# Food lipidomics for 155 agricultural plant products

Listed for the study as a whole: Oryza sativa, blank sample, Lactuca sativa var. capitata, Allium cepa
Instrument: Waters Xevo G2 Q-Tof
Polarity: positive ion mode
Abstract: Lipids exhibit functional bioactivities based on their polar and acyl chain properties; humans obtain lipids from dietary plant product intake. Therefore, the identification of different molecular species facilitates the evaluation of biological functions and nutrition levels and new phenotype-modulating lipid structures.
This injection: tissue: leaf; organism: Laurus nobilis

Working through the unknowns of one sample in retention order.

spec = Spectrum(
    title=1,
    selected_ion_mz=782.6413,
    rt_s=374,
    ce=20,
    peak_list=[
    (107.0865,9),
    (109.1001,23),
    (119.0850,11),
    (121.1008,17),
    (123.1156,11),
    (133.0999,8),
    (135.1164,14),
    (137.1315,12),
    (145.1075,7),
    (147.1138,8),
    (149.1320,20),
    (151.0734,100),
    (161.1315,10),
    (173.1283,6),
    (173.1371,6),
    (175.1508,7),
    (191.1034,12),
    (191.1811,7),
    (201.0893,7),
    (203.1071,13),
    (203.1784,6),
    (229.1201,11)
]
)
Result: Small ions: 145.1075 C5H13N4O+, 119.0850 C9H11+, 107.0865 C8H11+. No confident formula. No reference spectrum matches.

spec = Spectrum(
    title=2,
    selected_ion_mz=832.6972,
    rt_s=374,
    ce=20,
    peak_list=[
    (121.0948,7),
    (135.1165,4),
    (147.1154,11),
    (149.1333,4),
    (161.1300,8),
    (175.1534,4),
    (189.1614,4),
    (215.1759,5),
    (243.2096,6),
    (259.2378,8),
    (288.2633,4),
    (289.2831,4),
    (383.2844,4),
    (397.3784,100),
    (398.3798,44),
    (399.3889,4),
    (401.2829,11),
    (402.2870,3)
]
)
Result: Composition C51H94NO7+; not identified further. Much of the strong signal is not assigned to this ion.

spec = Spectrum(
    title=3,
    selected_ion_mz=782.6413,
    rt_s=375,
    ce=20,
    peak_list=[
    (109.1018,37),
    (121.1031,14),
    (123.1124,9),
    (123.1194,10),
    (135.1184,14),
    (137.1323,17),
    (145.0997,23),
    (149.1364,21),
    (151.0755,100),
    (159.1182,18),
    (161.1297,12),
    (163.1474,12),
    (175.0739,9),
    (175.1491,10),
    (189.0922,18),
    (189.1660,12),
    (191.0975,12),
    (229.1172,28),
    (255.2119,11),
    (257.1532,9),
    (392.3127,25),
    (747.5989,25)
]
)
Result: Small ions: 137.1323 C10H17+, 109.1018 C8H13+. No confident formula. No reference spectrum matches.

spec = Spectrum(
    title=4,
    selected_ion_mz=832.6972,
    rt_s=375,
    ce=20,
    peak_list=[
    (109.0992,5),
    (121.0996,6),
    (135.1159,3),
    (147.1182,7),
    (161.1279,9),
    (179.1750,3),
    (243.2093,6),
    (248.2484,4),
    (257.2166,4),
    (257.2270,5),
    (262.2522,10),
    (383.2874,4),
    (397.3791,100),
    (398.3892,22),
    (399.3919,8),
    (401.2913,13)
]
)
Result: Composition C51H94NO7+; not identified further. A better scan would help confirm this.

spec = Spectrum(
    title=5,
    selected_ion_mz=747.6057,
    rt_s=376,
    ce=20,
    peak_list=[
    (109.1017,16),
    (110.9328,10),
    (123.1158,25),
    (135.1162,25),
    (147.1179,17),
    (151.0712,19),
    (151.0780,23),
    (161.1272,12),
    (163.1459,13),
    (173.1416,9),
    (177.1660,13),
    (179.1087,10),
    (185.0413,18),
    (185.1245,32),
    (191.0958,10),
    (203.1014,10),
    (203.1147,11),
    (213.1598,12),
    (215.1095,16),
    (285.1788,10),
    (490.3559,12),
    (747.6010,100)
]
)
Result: Small ions: 147.1179 C11H15+, 109.1017 C8H13+. No confident formula. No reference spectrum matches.

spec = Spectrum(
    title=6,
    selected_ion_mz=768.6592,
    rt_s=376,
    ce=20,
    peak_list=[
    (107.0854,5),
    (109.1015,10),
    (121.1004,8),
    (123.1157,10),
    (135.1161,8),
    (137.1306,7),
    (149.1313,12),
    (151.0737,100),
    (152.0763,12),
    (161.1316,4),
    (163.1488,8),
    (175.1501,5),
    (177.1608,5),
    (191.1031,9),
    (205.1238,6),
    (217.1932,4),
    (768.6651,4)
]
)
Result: Tentative composition C53H86NO2+. A better scan would help confirm this. Much of the strong signal is not assigned to this ion.

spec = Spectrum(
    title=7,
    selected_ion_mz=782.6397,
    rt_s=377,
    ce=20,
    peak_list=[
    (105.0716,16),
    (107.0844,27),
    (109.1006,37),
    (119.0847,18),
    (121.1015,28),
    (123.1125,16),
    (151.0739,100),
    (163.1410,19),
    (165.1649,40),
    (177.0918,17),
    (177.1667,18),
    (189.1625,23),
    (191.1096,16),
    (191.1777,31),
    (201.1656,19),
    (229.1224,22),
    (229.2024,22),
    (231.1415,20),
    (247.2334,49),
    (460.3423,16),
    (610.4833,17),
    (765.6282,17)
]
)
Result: Small ions: 165.1649 C12H21+. No confident formula. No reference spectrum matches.

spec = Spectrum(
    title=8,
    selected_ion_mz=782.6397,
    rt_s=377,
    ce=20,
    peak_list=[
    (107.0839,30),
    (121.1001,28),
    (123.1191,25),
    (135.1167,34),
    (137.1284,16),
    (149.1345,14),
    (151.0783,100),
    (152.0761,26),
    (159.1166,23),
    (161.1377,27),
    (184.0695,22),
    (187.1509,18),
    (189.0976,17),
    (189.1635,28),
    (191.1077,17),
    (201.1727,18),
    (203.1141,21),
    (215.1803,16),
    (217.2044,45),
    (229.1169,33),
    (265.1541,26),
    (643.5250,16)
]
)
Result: Small ions: 159.1166 C12H15+. No confident formula. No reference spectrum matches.

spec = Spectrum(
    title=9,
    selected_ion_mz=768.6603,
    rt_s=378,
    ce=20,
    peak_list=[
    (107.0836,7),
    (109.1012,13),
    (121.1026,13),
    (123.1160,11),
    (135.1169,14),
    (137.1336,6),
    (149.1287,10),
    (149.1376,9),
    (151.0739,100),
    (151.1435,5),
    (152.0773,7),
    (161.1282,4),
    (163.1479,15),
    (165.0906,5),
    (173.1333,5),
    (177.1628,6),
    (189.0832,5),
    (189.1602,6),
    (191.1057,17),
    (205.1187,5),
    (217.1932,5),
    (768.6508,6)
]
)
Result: Tentative composition C53H86NO2+. A better scan would help confirm this.

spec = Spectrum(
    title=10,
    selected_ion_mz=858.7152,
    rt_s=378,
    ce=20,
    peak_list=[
    (121.1002,3),
    (149.1338,4),
    (161.1281,5),
    (216.1785,3),
    (314.0168,3),
    (391.2795,5),
    (397.3799,100,"C29H49+"),
    (398.3683,8),
    (398.3876,18),
    (399.4015,5,"C29H51+")
]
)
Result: [M+NH4]+ of C53H92O7; probably Sitoindoside II, CCCCCCCCC=CCCCCCCCC(=O)OCC1OC(OC2CCC3(C)C(=CCC4C3CCC3(C)C(C(C)CCC(CC)C(C)C)CCC43)C2)C(O)C(O)C1O or a near isomer. Class: Steroids and steroid derivatives. (p = 0.75).
Ranked candidates for C53H92O7 [M+NH4]+: Sitoindoside II, CCCCCCCCC=CCCCCCCCC(=O)OCC1OC(OC2CCC3(C)C(=CCC4C3CCC3(C)C(C(C)CCC(CC)C(C)C)CCC43)C2)C(O)C(O)C1O 43%; CCCCCCCCCC=CCCCCCCCC(=O)OCC1OC(OC2CCC3(C)C(=CCC4C3CCC3(C)C(C(C)CCC(C)C(C)C)CCC43)C2)C(O)C(O)C1O 7%; CCCCCCCCCCCCCCCCCCC(=O)OCC1OC(OC2CCC3(C)C(=CCC4C3CCC3(C)C(C(C)C=CC(C)C(C)C)CCC43)C2)C(O)C(O)C1O 4%; C=C(C)C(CC)CCC(C)C1CCC2C3CC=C4CC(OC5OC(COC(=O)CCCCCCCCCCCCCCCCC)C(O)C(O)C5O)CCC4(C)C3CCC12C 4%; not listed 42%

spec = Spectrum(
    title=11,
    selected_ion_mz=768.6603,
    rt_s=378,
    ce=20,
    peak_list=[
    (107.0845,4,"C8H11+"),
    (109.1023,13,"C8H13+"),
    (121.0997,8),
    (123.1162,10),
    (135.1106,3),
    (135.1187,9),
    (137.1335,4),
    (149.1256,5),
    (149.1347,10),
    (151.0753,100,"C9H11O2+"),
    (152.0724,5),
    (163.1553,9),
    (177.1678,5),
    (189.0830,7),
    (191.1022,6),
    (203.1826,5),
    (205.1213,7,"C13H17O2+"),
    (217.1778,6),
    (219.1944,9),
    (231.1364,11,"C15H19O2+"),
    (231.2168,3),
    (750.6367,3)
]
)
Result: Tentative composition C53H86NO2+. A better scan would help confirm this. (p = 0.80)

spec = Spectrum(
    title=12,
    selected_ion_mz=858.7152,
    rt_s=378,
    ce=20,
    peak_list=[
    (109.1081,3),
    (135.1169,8),
    (147.1156,4),
    (149.1340,6),
    (161.1238,5),
    (161.1346,6),
    (177.1682,5),
    (189.1723,4),
    (244.0177,16),
    (246.0397,3),
    (257.2266,5,"C19H29+"),
    (261.2516,4),
    (287.2648,3),
    (315.3084,4),
    (391.2655,7,"C27H35O2+"),
    (397.3809,100,"C29H49+"),
    (398.3607,5,"C24H48NO3+"),
    (398.3853,42),
    (398.6706,3),
    (399.3704,3),
    (427.2823,4),
    (841.5724,8)
]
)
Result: [M+NH4]+ of C53H92O7; probably Sitoindoside II, CCCCCCCCC=CCCCCCCCC(=O)OCC1OC(OC2CCC3(C)C(=CCC4C3CCC3(C)C(C(C)CCC(CC)C(C)C)CCC43)C2)C(O)C(O)C1O or a near isomer. Class: Steroids and steroid derivatives. (p = 0.75).
Ranked candidates for C53H92O7 [M+NH4]+: Sitoindoside II, CCCCCCCCC=CCCCCCCCC(=O)OCC1OC(OC2CCC3(C)C(=CCC4C3CCC3(C)C(C(C)CCC(CC)C(C)C)CCC43)C2)C(O)C(O)C1O 43%; CCCCCCCCCCCCCCCCCCC(=O)OCC1OC(OC2CCC3(C)C(=CCC4C3CCC3(C)C(C(C)C=CC(C)C(C)C)CCC43)C2)C(O)C(O)C1O 7%; CCCCCCCCCC=CCCCCCCCC(=O)OCC1OC(OC2CCC3(C)C(=CCC4C3CCC3(C)C(C(C)CCC(C)C(C)C)CCC43)C2)C(O)C(O)C1O 6%; not listed 44%

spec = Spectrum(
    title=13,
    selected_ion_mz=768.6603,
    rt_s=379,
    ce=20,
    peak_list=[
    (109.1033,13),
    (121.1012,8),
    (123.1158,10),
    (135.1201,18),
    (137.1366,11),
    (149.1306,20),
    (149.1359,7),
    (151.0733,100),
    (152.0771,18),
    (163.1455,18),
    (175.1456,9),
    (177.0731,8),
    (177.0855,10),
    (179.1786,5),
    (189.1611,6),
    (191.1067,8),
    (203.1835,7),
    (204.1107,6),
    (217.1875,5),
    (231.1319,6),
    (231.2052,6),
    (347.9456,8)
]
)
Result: Tentative composition C53H86NO2+. A better scan would help confirm this. Much of the strong signal is not assigned to this ion.

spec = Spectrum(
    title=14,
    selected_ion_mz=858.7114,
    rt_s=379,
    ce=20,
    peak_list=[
    (122.1071,4),
    (142.1166,10),
    (145.0913,5),
    (147.1139,7),
    (161.1398,19),
    (165.1645,5,"C12H21+"),
    (175.1426,4),
    (179.1841,4),
    (229.1749,6),
    (249.2423,6),
    (257.2080,6),
    (257.2263,9,"C19H29+"),
    (261.2616,4),
    (287.2693,8),
    (373.2764,5),
    (391.2816,10,"C24H39O4+"),
    (397.2273,7),
    (397.3560,12),
    (397.3826,100,"C29H49+"),
    (398.3772,25,"C28H48N+"),
    (398.3959,21),
    (476.2614,4)
]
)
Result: Tentative composition C53H96NO7+. Class: Steroids and steroid derivatives. (p = 0.83)

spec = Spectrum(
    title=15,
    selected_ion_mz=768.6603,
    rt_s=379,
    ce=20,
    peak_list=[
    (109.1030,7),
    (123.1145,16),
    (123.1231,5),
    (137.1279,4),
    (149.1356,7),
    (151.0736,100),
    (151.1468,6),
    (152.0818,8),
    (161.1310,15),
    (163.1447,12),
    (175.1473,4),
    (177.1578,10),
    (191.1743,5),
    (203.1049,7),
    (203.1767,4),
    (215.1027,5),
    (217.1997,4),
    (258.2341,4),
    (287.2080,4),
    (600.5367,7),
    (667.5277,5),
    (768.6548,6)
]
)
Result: Composition C53H86NO2+; not identified further. A better scan would help confirm this. Much of the strong signal is not assigned to this ion.

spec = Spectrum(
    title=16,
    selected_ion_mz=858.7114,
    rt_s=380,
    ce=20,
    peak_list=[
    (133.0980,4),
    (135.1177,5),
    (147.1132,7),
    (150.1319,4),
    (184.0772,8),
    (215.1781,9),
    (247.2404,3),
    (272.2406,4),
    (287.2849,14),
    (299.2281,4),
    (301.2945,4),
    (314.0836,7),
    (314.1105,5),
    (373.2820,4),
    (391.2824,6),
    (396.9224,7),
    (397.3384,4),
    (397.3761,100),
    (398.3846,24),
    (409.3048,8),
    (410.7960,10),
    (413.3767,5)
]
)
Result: Ion C53H96NO7+, likely [M+NH4]+ of C53H92O7; structure open. Much of the strong signal is not assigned to this ion.

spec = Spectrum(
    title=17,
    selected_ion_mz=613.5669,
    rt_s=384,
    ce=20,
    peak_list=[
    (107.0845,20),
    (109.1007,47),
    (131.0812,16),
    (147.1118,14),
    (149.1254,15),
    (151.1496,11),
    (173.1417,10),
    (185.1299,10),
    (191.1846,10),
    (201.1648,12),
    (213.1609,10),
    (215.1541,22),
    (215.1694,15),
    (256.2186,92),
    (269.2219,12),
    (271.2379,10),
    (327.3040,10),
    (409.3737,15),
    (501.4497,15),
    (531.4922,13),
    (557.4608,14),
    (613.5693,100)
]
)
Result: Small ions: 147.1118 C6H15N2O2+, 131.0812 C5H11N2O2+, 109.1007 C8H13+. Tentative formulas, best first: C40H73N2O2+ 0.09. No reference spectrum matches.

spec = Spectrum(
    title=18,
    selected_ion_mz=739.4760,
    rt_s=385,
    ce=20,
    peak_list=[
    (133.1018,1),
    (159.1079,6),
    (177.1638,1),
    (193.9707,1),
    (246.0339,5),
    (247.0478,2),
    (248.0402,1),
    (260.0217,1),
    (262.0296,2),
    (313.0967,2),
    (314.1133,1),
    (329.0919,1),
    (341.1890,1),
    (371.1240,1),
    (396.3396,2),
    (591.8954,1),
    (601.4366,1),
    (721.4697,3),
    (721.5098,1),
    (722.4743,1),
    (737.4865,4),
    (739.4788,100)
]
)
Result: Precursor loses H2O to 721.4697. No confident formula. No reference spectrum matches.

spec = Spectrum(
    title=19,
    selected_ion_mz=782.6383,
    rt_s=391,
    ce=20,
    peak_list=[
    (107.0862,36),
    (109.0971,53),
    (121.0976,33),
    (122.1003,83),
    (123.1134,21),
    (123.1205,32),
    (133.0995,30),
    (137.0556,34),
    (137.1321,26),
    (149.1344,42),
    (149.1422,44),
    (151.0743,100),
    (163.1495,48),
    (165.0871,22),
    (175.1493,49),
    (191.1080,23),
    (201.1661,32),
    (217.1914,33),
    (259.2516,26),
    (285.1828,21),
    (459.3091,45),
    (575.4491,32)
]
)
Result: Small ions: 137.1321 C10H17+, 107.0862 C8H11+. No confident formula. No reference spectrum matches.

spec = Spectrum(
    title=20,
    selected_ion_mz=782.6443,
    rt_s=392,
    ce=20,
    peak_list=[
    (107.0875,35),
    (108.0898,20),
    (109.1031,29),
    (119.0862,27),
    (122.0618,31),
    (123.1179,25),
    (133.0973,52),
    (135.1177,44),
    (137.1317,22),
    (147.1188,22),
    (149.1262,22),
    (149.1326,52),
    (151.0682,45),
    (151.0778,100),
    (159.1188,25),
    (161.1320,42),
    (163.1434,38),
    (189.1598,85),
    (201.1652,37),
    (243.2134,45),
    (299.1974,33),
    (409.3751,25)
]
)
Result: Small ions: 163.1434 C7H19N2O2+, 161.1320 C12H17+, 119.0862 C9H11+. No confident formula. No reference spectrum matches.

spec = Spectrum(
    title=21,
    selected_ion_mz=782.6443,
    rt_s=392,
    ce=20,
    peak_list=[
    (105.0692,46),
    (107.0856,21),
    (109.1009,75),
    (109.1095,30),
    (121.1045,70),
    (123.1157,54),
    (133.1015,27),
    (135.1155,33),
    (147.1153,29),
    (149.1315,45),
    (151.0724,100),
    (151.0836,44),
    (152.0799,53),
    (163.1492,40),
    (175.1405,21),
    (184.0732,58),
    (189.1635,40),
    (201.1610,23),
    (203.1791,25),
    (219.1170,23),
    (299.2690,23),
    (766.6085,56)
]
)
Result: Small ions: 163.1492 C12H19+, 109.1009 C8H13+, 107.0856 C8H11+. No confident formula. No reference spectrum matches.

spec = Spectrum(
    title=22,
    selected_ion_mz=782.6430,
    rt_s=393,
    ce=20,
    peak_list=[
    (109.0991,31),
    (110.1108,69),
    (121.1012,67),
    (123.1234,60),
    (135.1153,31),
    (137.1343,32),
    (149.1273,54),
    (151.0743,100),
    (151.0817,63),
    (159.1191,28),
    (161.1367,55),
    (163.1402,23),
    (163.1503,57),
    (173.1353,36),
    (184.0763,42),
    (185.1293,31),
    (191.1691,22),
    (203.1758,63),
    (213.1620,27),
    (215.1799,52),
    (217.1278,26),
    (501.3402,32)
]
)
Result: No confident formula. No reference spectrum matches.
